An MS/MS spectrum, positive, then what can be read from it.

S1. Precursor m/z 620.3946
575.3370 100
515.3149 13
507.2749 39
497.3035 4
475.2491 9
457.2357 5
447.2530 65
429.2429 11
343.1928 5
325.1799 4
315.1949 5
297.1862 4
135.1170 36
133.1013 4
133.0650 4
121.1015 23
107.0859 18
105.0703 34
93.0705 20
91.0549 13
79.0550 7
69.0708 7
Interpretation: Ion formula probably C38H54NO6+. It comes off at 6.4 min.
Peak formulas, by exact mass: 69.0708 C5H9+; 79.0550 C6H7+; 91.0549 C7H7+; 93.0705 C7H9+; 105.0703 C8H9+; 107.0859 C8H11+; 121.1015 C9H13+; 135.1170 C10H15+; 343.1928 C21H27O4+; 429.2429 C29H33O3+; 447.2530 C29H35O4+; 475.2491 C30H35O5+; 507.2749 C31H39O6+; 575.3370 C36H47O6+

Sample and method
Organism or sample type: Secamone ligustrifolia
Acquired on: Q Exactive
Method: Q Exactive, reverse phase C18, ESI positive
Material: leaves
Extract: ethyl acetate (100%)
Study: sdiv ecometabolomics toydataset
Keywords: ecometabolomics
MassIVE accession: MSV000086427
